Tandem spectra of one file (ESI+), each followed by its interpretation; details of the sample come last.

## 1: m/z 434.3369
98.984 (2, H4O4P+), 125.000 (13, C2H6O4P+), 128.953 (1), 184.073 (13, C5H15NO4P+), 210.948 (1), 434.338 (100, C23H49NO4P+ (precursor))
Result: Likely formula C23H48NO4P ([M+H]+, ion C23H49NO4P+). Class: Organonitrogen compounds. RT = 1231 s.
Candidates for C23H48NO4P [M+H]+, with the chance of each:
  oleylphosphocholine, CCCCCCCCC=CCCCCCCCCOP(=O)([O-])OCC[N+](C)(C)C, p=30%
  not listed, p=70%

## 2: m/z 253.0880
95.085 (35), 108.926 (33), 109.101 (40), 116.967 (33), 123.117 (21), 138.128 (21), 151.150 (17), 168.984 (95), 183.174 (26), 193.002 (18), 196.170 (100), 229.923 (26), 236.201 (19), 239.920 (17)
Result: Small ions: 123.117 C9H15+, 109.101 C8H13+, 95.085 C7H11+. No formula scored well. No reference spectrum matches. RT = 1218 s

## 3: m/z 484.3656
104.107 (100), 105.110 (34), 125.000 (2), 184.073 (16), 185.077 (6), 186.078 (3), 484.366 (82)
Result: Probably LPC O-16:0, C24H52NO6P, as [M+H]+. What was isolated is the M+2 isotope of that ion. RT = 1261 s

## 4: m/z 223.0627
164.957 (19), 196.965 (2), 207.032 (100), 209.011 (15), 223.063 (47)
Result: Likely siloxane background ion. RT = 1274 s

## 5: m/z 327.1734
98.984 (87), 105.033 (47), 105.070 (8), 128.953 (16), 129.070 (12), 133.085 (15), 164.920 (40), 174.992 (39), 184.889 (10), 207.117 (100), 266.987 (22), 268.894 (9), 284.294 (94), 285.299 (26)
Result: Tentative composition C24H23O+. RT = 1040 s

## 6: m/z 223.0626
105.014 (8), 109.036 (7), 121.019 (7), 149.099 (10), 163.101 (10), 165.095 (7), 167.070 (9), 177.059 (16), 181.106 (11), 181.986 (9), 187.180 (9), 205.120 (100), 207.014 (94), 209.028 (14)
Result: Likely siloxane background ion. This scan alone may not settle the call. RT = 1008 s

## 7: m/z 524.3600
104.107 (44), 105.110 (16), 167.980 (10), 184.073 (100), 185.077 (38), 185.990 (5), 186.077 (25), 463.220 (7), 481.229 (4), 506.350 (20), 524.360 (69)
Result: The ion is C26H53NO7P+. Class: Glycerophospholipids. What was isolated is the M+2 isotope of that ion. RT = 1191 s

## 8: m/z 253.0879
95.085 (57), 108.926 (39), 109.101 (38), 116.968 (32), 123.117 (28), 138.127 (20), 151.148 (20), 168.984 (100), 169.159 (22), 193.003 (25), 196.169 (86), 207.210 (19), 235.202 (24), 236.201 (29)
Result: Small ions: 123.117 C9H15+, 109.101 C8H13+, 95.085 C7H11+. No formula scored well. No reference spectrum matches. RT = 1157 s

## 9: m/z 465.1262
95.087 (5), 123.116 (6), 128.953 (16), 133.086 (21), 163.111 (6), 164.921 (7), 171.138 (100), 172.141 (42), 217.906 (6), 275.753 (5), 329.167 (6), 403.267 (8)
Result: Small ions: 133.086 C6H13O3+, 123.116 C9H15+. Possible markers: 133.086 (polyethylene glycol unit). No formula scored well. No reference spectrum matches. RT = 1275 s

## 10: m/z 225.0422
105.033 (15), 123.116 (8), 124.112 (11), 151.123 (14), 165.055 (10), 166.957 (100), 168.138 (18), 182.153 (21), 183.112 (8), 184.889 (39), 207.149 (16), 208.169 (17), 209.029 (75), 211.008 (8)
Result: No formula scored well. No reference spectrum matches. RT = 1272 s

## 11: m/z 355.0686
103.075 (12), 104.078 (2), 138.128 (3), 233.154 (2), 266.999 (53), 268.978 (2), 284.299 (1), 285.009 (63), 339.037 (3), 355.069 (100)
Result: Likely siloxane background ion. RT = 1237 s

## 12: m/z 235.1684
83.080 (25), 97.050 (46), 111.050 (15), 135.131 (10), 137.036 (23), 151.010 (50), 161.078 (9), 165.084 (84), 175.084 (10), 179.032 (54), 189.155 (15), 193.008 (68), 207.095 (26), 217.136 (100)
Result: The ion is C15H23O2+. This scan alone may not settle the call. Much of the strong signal is not assigned to this ion. RT = 1098 s

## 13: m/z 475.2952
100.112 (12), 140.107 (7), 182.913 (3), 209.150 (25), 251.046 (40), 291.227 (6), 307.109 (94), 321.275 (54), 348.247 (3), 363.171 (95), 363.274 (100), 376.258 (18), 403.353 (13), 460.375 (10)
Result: The ion is C28H44O4P+. This scan alone may not settle the call. RT = 1140 s

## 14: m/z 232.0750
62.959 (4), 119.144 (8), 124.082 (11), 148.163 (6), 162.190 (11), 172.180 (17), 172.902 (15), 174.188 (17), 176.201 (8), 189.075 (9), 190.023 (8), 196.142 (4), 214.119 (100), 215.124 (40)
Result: The ion is C16H10NO+. This scan alone may not settle the call. Much of the strong signal is not assigned to this ion. RT = 1230 s

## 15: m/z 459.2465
146.982 (28, C2H5NaO4P+), 188.049 (1), 313.273 (24, C19H37O3+), 403.200 (2), 415.220 (3, C19H37NaO6P+ (C2H4O lost)), 459.247 (100, C21H41NaO7P+ (precursor))
Result: Tentatively C=COP(=O)(O)OCC(O)COC(=O)CCCCCCCCCCCCCCC or a related isomer (C21H41O7P, [M+Na]+). RT = 1130 s.
Candidates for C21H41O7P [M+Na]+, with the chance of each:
  C=COP(=O)(O)OCC(O)COC(=O)CCCCCCCCCCCCCCC, p=25%
  CCCCCCCCCCCCCCCC(=O)OCC(O)COP1(=O)OCCO1 (in silico), p=10%
  not listed, p=65%

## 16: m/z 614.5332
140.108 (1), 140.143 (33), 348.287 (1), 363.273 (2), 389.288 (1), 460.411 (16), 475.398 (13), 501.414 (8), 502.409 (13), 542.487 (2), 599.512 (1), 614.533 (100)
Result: Likely inorganic or metal-containing ion. This scan alone may not settle the call. RT = 1123 s

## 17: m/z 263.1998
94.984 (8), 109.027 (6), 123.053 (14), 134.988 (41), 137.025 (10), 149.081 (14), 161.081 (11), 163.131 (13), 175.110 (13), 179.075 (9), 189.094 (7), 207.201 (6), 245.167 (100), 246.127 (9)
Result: The ion is C17H27O2+. This scan alone may not settle the call. Much of the strong signal is not assigned to this ion. RT = 1226 s

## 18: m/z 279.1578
95.085 (24, C7H11+), 109.101 (16, C8H13+), 121.100 (14, C9H13+), 149.023 (100, C8H5O3+), 243.209 (11), 254.992 (9), 261.174 (8), 261.207 (35), 261.218 (36)
Result: The ion is C16H23O4+. This scan alone may not settle the call. RT = 1017 s

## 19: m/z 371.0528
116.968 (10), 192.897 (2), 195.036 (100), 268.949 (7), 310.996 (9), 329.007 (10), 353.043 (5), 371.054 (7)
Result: Likely metal adduct ion. This scan alone may not settle the call. RT = 1200 s

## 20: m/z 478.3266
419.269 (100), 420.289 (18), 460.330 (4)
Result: The ion is C24H49NO6P+. This scan alone may not settle the call. RT = 1133 s

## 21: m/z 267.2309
95.085 (16, C7H11+), 109.101 (20, C8H13+), 123.117 (27, C9H15+), 137.132 (43, C10H17+), 151.148 (26, C11H19+), 165.127 (17, C11H17O+), 179.143 (19, C12H19O+ (C5H12O lost)), 183.138 (40, C11H19O2+ (C6H12 lost)), 221.226 (16, C16H29+ (CH2O2 lost)), 224.979 (100), 227.925 (17), 231.211 (18, C17H27+ (2 H2O lost)), 249.221 (70, C17H29O+ (H2O lost)), 267.231 (90, C17H31O2+ (precursor))
Result: Likely formula C17H30O2 ([M+H]+, ion C17H31O2+). RT = 1228 s.
Candidates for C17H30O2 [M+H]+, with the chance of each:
  4-dodecyl-2-methyl-2H-furan-5-one, CCCCCCCCCCCCC1=CC(C)OC1=O, p=22%
  Capensifuranone, CCCC(C)CC(C)CC(C)C1OC(=O)C(C)=C1C, p=7%
  2-heptyl-4-hexyl-2H-furan-5-one, CCCCCCCC1C=C(CCCCCC)C(=O)O1, p=6%
  not listed, p=65%

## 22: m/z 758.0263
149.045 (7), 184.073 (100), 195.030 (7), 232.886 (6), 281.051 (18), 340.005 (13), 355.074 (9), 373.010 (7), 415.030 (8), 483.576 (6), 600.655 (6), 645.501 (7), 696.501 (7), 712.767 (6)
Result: Likely siloxane background ion. This scan alone may not settle the call. RT = 1082 s

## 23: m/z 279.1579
95.085 (27, C7H11+), 107.085 (20, C8H11+), 109.101 (32, C8H13+), 121.100 (22, C9H13+), 123.117 (18, C9H15+), 137.133 (14, C10H17+), 140.144 (14), 149.023 (100, C8H5O3+), 149.131 (20, C11H17+), 161.130 (14), 163.148 (15, C12H19+), 191.141 (13), 214.168 (32), 261.221 (27)
Result: Likely formula C16H22O4 ([M+H]+, ion C16H23O4+). Class: Benzene and substituted derivatives. RT = 1158 s.
Candidates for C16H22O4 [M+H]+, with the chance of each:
  Dibutyl phthalate, CCCCOC(=O)c1ccccc1C(=O)OCCCC, p=9%
  Octyl hydrogen phthalate, CCCCCCCCOC(=O)c1ccccc1C(=O)O, p=5%
  Diisobutyl phthalate, CC(C)COC(=O)c1ccccc1C(=O)OCC(C)C, p=3%
  not listed, p=83%

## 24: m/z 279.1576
95.085 (18, C7H11+), 109.101 (34, C8H13+), 121.102 (19, C9H13+), 123.117 (19, C9H15+), 125.133 (15), 135.116 (15, C10H15+), 137.132 (18, C10H17+), 149.023 (100, C8H5O3+), 151.112 (14), 151.146 (21), 261.220 (39), 265.331 (14)
Result: Likely formula C16H22O4 ([M+H]+, ion C16H23O4+). Class: Benzene and substituted derivatives. RT = 1219 s.
Candidates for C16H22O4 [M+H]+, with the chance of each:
  Dibutyl phthalate, CCCCOC(=O)c1ccccc1C(=O)OCCCC, p=9%
  Octyl hydrogen phthalate, CCCCCCCCOC(=O)c1ccccc1C(=O)O, p=4%
  Diisobutyl phthalate, CC(C)COC(=O)c1ccccc1C(=O)OCC(C)C, p=3%
  not listed, p=84%

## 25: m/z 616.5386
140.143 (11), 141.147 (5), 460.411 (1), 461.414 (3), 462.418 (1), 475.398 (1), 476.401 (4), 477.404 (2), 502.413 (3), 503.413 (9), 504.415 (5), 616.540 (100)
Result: Likely inorganic or metal-containing ion. This scan alone may not settle the call. RT = 1162 s

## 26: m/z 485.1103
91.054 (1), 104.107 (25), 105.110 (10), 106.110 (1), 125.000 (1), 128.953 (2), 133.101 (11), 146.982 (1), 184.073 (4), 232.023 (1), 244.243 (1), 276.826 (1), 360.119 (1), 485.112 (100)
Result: Small ions: 133.101 C10H13+, 104.107 C5H14NO+. Possible markers: 104.107 (choline). No formula scored well. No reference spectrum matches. RT = 1246 s

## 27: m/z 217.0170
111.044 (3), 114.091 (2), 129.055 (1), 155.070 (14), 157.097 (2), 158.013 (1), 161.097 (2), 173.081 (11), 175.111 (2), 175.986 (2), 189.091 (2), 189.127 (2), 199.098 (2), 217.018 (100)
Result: Small ions: 129.055 C6H9O3+, 111.044 C6H7O2+. No formula scored well. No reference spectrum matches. RT = 1046 s

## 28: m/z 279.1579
95.085 (28, C7H11+), 109.101 (18, C8H13+), 119.084 (14), 121.101 (17, C9H13+), 123.116 (30, C9H15+), 139.112 (15, C9H15O+), 149.023 (100, C8H5O3+), 153.090 (16, C9H13O2+), 177.163 (16, C13H21+), 183.174 (15), 223.169 (19, C14H23O2+ (C2O2 lost)), 261.221 (60), 262.305 (14), 266.075 (13)
Result: Likely formula C16H22O4 ([M+H]+, ion C16H23O4+). Class: Benzene and substituted derivatives. RT = 1075 s.
Candidates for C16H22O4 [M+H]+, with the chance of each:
  Dibutyl phthalate, CCCCOC(=O)c1ccccc1C(=O)OCCCC, p=9%
  Octyl hydrogen phthalate, CCCCCCCCOC(=O)c1ccccc1C(=O)O, p=4%
  not listed, p=87%

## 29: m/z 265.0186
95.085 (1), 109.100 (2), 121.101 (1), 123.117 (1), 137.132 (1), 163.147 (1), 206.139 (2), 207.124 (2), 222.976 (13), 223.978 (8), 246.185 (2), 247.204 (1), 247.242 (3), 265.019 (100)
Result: No formula scored well. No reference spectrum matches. RT = 1008 s

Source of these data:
Organism or sample type: Homo sapiens
Acquired on: LTQ Orbitrap Velos
Study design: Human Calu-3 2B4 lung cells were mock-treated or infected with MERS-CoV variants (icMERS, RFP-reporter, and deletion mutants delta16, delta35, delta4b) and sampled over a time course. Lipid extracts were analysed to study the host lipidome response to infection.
Material: Calu-3 2B4 cells
Time: 0 hours
Treatment: icMERS-CoV infection
Method: lipidomics, positive mode
Dataset: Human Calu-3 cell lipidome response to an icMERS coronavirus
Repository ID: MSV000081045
